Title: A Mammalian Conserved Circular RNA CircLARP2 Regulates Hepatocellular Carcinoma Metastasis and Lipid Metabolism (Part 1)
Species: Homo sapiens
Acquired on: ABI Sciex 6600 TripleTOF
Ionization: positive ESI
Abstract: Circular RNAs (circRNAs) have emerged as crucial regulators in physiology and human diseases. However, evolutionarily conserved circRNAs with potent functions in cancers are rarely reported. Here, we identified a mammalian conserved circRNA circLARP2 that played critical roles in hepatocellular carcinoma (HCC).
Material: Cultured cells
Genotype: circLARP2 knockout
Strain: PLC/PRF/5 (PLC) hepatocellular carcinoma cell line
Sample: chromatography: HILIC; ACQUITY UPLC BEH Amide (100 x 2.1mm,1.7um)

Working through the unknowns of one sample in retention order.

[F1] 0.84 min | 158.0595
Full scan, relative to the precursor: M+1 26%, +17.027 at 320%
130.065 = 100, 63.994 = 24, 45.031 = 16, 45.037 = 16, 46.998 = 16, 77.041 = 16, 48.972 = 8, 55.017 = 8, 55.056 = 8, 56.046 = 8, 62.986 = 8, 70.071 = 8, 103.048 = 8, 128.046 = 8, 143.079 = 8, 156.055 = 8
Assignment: The ion is C10H8NO+. A better scan would help confirm this.
Assigned peaks: m/z 55.017 C3H3O+ | m/z 130.065 C9H8N+

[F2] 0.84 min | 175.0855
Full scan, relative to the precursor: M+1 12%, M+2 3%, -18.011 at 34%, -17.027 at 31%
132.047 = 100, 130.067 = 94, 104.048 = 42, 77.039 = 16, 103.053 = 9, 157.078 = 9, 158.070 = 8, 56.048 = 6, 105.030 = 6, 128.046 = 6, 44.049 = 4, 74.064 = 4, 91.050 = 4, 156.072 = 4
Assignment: The ion is C10H11N2O+. A better scan would help confirm this. Much of the strong signal is not assigned to this ion.

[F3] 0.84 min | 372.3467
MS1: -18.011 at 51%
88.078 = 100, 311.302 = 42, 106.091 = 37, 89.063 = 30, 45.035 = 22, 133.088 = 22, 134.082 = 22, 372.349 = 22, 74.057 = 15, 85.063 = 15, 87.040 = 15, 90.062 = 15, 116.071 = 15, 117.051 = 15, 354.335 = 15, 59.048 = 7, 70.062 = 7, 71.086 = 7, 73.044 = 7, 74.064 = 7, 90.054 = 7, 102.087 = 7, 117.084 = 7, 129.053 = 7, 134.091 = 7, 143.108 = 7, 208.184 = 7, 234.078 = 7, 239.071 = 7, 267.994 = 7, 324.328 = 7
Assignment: Ion formula probably C22H46NO3+. Much of the strong signal is not assigned to this ion.

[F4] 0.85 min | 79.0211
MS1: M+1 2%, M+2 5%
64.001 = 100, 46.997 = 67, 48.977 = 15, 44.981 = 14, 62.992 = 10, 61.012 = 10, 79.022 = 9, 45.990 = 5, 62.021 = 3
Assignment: Ion formula probably C2H7OS+. A better scan would help confirm this. Much of the strong signal is not assigned to this ion.

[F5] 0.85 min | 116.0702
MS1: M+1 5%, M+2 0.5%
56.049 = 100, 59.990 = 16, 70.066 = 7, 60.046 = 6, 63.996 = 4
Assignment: Likely formula C5H9NO2 ([M+H]+, ion C5H10NO2+).
Assigned peaks: m/z 56.049 C3H6N+ | m/z 70.066 C4H8N+

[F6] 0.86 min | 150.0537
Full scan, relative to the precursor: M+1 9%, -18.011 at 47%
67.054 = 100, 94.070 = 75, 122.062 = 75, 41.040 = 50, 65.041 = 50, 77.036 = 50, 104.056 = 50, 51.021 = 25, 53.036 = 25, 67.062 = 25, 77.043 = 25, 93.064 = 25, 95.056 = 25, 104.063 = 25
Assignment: Ion formula probably C8H8NO2+. Much of the strong signal is not assigned to this ion.

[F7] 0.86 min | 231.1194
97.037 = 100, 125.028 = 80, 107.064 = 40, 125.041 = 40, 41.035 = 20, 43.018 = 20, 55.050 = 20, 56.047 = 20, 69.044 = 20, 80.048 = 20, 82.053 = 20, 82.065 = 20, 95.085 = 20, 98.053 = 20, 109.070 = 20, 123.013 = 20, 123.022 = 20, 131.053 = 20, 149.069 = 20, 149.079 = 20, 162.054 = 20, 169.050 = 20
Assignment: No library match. No formula scored well. Low-mass fragments fit 69.044 C3H5N2+.

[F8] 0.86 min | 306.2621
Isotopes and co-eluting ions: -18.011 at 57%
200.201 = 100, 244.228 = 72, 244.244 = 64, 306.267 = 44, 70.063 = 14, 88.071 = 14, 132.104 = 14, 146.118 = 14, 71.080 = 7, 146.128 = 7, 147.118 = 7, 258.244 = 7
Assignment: [M+H]+ of C16H35NO4; best candidate, uncertain: 2-[2-[2-(2-hydroxyethoxy)ethyl-octylamino]ethoxy]ethanol, CCCCCCCCN(CCOCCO)CCOCCO. A better scan would help confirm this.
Assigned peaks: m/z 146.118 C7H16NO2+ | m/z 200.201 C12H26NO+ | m/z 244.228 C14H30NO2+ | m/z 258.244 C15H32NO2+ | m/z 306.267 C16H36NO4+ (precursor)
Candidates for C16H35NO4 [M+H]+, with the chance of each: 2-[2-[2-(2-hydroxyethoxy)ethyl-octylamino]ethoxy]ethanol, CCCCCCCCN(CCOCCO)CCOCCO: 54% | not listed: 46%

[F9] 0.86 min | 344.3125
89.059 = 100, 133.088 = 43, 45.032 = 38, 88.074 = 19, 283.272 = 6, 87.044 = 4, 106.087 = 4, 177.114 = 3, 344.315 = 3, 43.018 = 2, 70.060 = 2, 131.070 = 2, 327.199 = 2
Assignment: Ion formula probably C20H42NO3+. The call may need more than this one scan. The spectrum may be mixed.
Assigned peaks: m/z 45.032 C2H5O+ | m/z 87.044 C4H7O2+ | m/z 106.087 C4H12NO2+ | m/z 344.315 C20H42NO3+ (precursor)

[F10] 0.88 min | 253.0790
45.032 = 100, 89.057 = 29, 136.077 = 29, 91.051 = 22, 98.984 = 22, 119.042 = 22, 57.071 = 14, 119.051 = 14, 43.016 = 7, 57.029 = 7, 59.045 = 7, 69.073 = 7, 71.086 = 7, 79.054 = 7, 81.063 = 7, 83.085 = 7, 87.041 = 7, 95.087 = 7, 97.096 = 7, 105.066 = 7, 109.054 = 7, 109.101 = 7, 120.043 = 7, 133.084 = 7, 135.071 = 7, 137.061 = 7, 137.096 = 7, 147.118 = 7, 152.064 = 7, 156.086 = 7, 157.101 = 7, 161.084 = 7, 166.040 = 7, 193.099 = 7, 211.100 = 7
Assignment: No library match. No formula scored well. Low-mass fragments fit 83.085 C6H11+, 71.086 C5H11+, 57.071 C4H9+, 45.032 C2H5O+. The spectrum may be mixed.

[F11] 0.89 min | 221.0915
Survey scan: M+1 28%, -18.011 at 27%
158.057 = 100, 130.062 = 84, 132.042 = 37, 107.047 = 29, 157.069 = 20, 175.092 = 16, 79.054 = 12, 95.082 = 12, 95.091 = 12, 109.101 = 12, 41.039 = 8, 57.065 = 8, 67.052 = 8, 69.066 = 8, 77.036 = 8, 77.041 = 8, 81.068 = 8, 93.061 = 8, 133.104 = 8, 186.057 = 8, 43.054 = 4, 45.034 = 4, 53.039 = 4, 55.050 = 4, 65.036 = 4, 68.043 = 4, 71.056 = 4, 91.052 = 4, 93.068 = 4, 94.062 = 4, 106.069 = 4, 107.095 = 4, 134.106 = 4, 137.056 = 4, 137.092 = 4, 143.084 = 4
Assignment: The ion is C11H13N2O3+. A better scan would help confirm this. Much of the strong signal is not assigned to this ion.

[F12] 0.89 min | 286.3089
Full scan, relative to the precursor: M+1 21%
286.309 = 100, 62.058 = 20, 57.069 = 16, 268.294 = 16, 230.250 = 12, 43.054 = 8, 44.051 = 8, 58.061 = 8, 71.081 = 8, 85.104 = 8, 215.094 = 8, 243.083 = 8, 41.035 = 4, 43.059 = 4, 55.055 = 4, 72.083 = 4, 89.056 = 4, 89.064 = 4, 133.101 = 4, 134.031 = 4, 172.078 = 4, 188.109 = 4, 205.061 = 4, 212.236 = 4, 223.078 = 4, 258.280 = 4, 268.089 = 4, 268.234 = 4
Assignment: Ion formula probably C18H40NO+.

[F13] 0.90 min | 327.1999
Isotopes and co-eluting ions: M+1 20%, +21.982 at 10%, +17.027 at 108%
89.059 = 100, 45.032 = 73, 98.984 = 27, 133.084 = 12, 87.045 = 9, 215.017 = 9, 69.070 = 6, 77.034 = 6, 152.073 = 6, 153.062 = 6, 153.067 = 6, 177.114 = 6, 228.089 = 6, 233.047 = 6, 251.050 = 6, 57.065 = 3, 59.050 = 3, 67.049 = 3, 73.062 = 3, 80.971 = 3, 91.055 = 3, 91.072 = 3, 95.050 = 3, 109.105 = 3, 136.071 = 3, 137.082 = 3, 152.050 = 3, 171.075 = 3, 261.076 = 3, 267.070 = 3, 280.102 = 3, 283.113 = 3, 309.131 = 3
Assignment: [M+H]+ of C14H30O8; best candidate, uncertain: heptaethylene glycol, OCCOCCOCCOCCOCCOCCOCCO. This ion alone may not settle the call.
Assigned peaks: m/z 45.032 C2H5O+ | m/z 69.070 C5H9+ | m/z 87.045 C4H7O2+ | m/z 89.059 C4H9O2+ | m/z 133.084 C6H13O3+

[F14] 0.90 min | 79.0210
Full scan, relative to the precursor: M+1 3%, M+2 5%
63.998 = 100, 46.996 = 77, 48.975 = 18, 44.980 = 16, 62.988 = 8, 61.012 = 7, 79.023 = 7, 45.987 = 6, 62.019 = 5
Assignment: The ion is C2H7OS+. Likely class: Sulfoxides.
Assigned peaks: m/z 44.980 CHS+ | m/z 46.996 CH3S+ | m/z 48.975 HOS+ | m/z 62.988 CH3OS+

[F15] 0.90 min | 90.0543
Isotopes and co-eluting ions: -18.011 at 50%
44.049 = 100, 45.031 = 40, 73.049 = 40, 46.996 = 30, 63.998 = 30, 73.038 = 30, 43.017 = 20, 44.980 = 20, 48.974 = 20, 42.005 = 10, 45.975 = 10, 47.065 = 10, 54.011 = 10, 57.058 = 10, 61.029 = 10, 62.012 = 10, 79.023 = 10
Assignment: Ion formula probably C3H8NO2+. Much of the strong signal is not assigned to this ion.

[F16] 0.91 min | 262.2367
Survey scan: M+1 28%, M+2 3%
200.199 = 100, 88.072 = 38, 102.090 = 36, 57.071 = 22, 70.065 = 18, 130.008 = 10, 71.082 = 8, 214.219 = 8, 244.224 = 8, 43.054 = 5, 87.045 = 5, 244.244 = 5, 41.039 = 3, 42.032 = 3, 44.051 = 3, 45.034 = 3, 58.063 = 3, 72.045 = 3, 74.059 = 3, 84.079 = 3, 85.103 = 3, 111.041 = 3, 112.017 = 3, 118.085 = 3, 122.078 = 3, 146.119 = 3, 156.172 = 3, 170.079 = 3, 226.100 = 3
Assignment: The ion is C14H32NO3+. A better scan would help confirm this. Much of the strong signal is not assigned to this ion.
